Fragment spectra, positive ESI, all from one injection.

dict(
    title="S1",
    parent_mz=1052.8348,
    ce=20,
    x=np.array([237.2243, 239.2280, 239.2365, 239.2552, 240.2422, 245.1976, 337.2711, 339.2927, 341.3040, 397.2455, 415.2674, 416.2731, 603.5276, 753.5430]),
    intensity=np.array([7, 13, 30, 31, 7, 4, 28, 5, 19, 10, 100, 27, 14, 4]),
    label=["", "", "C16H31O+", "", "", "", "", "", "C21H41O3+", "", "C22H39O7+", "", "", ""]
)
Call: Best ion formula, uncertain: C61H114NO12+. A better scan would help confirm this. Estimated probability 0.70. Retention time: 6.8 min.
Ranked candidates for C61H110O12 [M+NH4]+: 33% CCCCCC=CCC=CCCCCCCCC(=O)OCC(COC1OC(C(=O)O)C(O)C(O)C1OC(=O)CCCCCCCCCCCCCCC)OC(=O)CCCCCCCCCCCCCCCCC; 67% something else

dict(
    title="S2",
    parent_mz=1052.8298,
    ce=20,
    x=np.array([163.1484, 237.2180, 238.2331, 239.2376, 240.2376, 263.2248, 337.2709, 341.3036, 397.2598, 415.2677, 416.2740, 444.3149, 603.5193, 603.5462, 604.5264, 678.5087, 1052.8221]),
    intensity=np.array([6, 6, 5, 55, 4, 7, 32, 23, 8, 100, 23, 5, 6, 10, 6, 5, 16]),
    label=["C12H19+", "", "", "C16H31O+", "", "", "", "C21H41O3+", "C22H37O6+", "C22H39O7+", "", "", "C35H71O7+", "", "", "", "precursor"]
)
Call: Best ion formula, uncertain: C61H114NO12+. A better scan would help confirm this. Estimated probability 0.70. Retention time: 6.8 min.
Ranked candidates for C61H110O12 [M+NH4]+: 33% CCCCCC=CCC=CCCCCCCCC(=O)OCC(COC1OC(C(=O)O)C(O)C(O)C1OC(=O)CCCCCCCCCCCCCCC)OC(=O)CCCCCCCCCCCCCCCCC; 67% something else

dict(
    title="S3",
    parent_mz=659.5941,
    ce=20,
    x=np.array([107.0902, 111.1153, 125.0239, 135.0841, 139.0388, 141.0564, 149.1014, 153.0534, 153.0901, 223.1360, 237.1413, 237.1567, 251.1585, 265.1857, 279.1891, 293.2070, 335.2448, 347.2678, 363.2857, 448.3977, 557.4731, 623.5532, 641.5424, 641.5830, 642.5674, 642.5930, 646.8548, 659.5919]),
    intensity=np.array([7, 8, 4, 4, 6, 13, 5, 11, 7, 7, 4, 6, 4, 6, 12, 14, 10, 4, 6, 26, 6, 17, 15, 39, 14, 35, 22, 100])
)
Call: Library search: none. Formula candidates: C38H79N2O6+ (62% of fragment height). The first would be C38H78N2O6 as [M+H]+. Assuming C38H79N2O6+: fragment formulas: 642.5674 C38H76NO6+, 641.5830 C38H77N2O5+, 448.3977 C25H54NO5+, 363.2857 C18H39N2O5+, 347.2678 C21H35N2O2+, 293.2070 C13H29N2O5+, 153.0901 C9H13O2+, 139.0388 C7H7O3+, 125.0239 C6H5O3+. Losses from the precursor: NH3 to 642.5674. Retention time: 6.8 min.

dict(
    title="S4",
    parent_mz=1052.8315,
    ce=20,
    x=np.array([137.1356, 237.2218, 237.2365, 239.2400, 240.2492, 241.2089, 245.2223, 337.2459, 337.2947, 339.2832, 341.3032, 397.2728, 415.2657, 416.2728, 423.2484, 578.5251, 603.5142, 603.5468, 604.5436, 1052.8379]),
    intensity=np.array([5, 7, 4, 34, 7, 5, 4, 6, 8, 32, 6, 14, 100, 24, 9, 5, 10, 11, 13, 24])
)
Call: Best ion formula, uncertain: C61H114NO12+. A better scan would help confirm this. Retention time: 6.8 min.

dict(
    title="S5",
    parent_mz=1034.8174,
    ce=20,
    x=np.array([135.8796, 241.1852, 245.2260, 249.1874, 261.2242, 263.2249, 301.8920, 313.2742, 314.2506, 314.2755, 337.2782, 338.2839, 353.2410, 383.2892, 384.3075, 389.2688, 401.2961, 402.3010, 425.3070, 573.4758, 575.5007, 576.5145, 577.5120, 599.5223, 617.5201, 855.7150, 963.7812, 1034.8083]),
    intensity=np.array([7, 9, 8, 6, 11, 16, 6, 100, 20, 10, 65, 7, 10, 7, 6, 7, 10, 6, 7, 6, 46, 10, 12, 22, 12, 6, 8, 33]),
    label=["", "", "C18H29+", "", "", "C17H29NO+•", "", "C19H37O3+", "", "", "C24H35N+•", "", "", "", "", "C24H37O4+", "", "C25H40NO3+", "C28H41O3+", "", "C37H67O4+", "", "", "C36H71O6+", "", "", "C58H107O10+ loss of C3H5NO", ""]
)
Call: Best ion formula, uncertain: C61H112NO11+. This ion alone may not settle the call. Estimated probability 0.68. Retention time: 6.9 min.

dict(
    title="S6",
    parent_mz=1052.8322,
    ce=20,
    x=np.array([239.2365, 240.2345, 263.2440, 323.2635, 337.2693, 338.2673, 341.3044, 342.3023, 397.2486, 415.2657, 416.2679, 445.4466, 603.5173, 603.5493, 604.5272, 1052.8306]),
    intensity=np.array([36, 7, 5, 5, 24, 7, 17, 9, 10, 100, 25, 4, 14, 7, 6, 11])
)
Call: Best ion formula, uncertain: C61H114NO12+. A better scan would help confirm this. Retention time: 6.8 min.

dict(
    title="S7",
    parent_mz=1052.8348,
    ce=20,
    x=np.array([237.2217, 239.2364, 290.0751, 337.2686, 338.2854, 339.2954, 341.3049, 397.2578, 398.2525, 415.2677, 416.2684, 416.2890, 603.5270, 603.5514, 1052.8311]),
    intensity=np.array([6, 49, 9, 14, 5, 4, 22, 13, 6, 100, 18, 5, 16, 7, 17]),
    label=["C16H29O+", "C16H31O+", "", "", "C24H36N+", "", "C21H41O3+", "C22H37O6+", "C21H36NO6+", "C22H39O7+", "", "", "", "", "precursor"]
)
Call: [M+NH4]+ of C61H110O12; a weak lead is CCCCCC=CCC=CCCCCCCCC(=O)OCC(COC1OC(C(=O)O)C(O)C(O)C1OC(=O)CCCCCCCCCCCCCCC)OC(=O)CCCCCCCCCCCCCCCCC or something close to it. Estimated probability 0.51. Retention time: 6.8 min.
Ranked candidates for C61H110O12 [M+NH4]+: 51% CCCCCC=CCC=CCCCCCCCC(=O)OCC(COC1OC(C(=O)O)C(O)C(O)C1OC(=O)CCCCCCCCCCCCCCC)OC(=O)CCCCCCCCCCCCCCCCC; 49% something else

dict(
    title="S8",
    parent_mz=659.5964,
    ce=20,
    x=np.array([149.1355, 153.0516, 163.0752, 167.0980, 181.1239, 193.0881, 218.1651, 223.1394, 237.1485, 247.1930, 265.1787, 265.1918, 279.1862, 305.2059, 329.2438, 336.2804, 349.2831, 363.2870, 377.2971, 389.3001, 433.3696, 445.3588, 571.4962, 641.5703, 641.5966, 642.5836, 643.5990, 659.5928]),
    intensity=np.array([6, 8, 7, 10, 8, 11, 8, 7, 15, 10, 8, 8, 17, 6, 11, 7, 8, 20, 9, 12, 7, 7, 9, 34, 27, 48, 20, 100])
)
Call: Best ion formula, uncertain: C43H79O4+. A better scan would help confirm this. Some main peaks are unassigned, so the spectrum may be mixed. Retention time: 6.8 min.

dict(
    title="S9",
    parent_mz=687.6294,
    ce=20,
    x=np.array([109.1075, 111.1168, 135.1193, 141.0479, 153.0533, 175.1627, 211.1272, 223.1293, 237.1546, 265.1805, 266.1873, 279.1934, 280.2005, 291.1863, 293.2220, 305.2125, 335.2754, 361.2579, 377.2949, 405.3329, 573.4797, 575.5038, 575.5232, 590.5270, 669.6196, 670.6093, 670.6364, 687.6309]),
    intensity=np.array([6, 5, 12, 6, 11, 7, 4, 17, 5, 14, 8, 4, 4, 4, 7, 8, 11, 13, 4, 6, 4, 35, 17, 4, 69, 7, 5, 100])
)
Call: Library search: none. Formula candidates: C42H87O4S+ (48% of fragment height). Losses from the precursor: H2O to 669.6196. Small ions: 111.1168 C8H15+. Retention time: 7.2 min.

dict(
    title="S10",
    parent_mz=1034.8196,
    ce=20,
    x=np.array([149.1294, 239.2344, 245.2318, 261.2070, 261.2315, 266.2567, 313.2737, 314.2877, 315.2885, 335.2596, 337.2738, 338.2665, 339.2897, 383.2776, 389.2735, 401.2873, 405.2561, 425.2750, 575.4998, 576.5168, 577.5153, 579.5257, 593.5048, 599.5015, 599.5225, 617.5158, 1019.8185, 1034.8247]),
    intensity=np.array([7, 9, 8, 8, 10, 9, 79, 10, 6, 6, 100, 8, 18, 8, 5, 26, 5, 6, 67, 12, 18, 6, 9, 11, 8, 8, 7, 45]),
    label=["", "", "", "C14H29O4+", "", "", "C19H37O3+", "", "C19H39O3+", "C21H35O3+", "C21H37O3+", "", "C21H39O3+", "C22H39O5+", "", "", "C31H33+", "C20H41O9+", "", "C33H70NO6+", "", "", "", "C39H67O4+", "C36H71O6+", "C39H69O5+", "", "precursor"]
)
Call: Best ion formula, uncertain: C61H112NO11+. This ion alone may not settle the call. Estimated probability 0.70. Retention time: 6.9 min.

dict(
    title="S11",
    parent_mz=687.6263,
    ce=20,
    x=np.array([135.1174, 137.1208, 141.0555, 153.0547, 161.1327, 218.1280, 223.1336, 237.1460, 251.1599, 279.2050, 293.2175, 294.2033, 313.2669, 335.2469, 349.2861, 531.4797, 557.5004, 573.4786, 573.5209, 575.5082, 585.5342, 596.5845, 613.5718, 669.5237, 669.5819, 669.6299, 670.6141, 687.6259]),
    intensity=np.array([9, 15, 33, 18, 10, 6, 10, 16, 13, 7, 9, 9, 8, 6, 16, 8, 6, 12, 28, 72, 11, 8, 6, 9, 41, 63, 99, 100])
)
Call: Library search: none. No confident formula. Small ions: 161.1327 C12H17+, 153.0547 C8H9O3+, 141.0555 C7H9O3+, 135.1174 C10H15+. Retention time: 7.2 min.

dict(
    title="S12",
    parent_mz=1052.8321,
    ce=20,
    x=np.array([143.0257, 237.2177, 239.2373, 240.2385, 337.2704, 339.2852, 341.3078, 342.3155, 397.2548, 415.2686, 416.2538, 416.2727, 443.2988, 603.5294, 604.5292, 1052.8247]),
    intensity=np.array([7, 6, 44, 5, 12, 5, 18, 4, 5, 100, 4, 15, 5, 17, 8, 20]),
    label=["", "", "C16H31O+", "", "", "", "C24H39N+•", "C24H40N+", "C29H33O+", "C22H39O7+", "", "", "C24H43O7+", "", "C38H70NO4+", "precursor"]
)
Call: [M+NH4]+ of C61H110O12; a weak lead is CCCCCC=CCC=CCCCCCCCC(=O)OCC(COC1OC(C(=O)O)C(O)C(O)C1OC(=O)CCCCCCCCCCCCCCC)OC(=O)CCCCCCCCCCCCCCCCC or something close to it. Estimated probability 0.51. Retention time: 6.8 min.
Ranked candidates for C61H110O12 [M+NH4]+: 51% CCCCCC=CCC=CCCCCCCCC(=O)OCC(COC1OC(C(=O)O)C(O)C(O)C1OC(=O)CCCCCCCCCCCCCCC)OC(=O)CCCCCCCCCCCCCCCCC; 49% something else

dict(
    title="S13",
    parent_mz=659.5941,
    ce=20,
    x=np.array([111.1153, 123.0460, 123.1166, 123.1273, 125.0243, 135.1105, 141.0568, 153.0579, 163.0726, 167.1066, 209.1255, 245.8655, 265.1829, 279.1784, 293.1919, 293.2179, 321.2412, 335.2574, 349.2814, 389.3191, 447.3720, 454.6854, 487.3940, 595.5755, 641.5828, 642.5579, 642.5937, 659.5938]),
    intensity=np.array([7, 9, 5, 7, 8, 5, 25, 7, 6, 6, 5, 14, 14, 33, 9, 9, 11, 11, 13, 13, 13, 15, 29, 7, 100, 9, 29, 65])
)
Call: Best ion formula, uncertain: C43H79O4+. A better scan would help confirm this. Retention time: 6.7 min.

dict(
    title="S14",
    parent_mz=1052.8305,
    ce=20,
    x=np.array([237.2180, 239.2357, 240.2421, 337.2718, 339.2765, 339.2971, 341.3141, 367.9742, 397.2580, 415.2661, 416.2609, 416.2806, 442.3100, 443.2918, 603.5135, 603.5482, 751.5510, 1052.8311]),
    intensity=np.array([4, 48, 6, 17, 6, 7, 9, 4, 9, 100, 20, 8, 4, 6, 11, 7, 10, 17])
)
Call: Best ion formula, uncertain: C61H114NO12+. A better scan would help confirm this. Retention time: 6.8 min.

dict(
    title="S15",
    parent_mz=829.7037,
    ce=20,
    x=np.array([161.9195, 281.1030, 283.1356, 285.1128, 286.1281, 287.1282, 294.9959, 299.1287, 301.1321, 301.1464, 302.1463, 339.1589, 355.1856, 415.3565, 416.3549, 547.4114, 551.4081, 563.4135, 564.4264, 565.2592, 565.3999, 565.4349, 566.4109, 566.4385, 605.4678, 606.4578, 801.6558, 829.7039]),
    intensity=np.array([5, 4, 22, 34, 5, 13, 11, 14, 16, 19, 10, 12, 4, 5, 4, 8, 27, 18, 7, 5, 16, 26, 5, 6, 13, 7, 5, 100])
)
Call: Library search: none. No confident formula. Retention time: 6.9 min.

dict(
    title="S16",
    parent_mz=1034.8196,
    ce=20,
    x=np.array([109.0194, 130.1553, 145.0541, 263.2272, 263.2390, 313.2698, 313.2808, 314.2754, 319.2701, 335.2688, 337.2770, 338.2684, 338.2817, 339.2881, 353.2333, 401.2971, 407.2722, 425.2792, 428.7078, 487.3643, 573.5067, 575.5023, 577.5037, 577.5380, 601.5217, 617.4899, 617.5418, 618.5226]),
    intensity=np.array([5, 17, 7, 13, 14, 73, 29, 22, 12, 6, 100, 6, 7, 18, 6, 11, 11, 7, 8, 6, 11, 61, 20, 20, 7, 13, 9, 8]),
    label=["", "", "", "", "", "", "", "", "", "", "C24H35N+•", "C20H36NO3+", "", "C21H39O3+", "C20H33O5+", "", "C31H35+", "", "", "C27H51O7+", "C34H69O6+", "C37H67O4+", "C33H69O7+", "", "C39H69O4+", "", "", ""]
)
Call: Best ion formula, uncertain: C61H112NO11+. This ion alone may not settle the call. Estimated probability 0.67. Retention time: 6.9 min.

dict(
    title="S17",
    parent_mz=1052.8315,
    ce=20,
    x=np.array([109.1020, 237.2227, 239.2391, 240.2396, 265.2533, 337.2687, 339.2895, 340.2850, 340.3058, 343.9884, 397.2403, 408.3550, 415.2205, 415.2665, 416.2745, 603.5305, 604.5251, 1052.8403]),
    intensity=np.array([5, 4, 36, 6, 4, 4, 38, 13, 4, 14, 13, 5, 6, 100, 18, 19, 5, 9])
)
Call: Best ion formula, uncertain: C61H114NO12+. A better scan would help confirm this. Retention time: 6.8 min.

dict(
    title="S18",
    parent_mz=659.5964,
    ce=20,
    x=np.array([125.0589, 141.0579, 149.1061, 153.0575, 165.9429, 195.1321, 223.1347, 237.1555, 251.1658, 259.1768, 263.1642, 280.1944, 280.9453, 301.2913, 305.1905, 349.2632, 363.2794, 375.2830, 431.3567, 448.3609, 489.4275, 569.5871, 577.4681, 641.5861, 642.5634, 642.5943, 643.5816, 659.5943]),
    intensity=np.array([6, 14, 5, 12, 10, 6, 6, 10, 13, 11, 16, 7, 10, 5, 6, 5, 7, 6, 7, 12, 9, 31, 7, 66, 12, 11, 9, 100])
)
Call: Best ion formula, uncertain: C43H79O4+. Retention time: 6.8 min.

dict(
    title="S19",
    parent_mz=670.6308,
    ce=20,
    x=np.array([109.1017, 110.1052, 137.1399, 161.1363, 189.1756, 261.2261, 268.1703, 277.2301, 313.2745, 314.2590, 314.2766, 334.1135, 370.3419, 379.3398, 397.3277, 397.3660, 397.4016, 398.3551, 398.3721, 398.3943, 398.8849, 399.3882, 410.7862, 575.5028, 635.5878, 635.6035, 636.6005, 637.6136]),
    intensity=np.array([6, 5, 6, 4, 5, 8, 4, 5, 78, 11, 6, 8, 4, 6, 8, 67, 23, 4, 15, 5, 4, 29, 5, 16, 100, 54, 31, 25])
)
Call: Best ion formula, uncertain: C41H84NO5+. Retention time: 6.8 min.

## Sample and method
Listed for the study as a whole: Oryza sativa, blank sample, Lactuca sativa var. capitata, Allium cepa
Instrument: Waters Xevo G2 Q-Tof
This injection: tissue: spike inflorescence; organism: Zingiber mioga
Project: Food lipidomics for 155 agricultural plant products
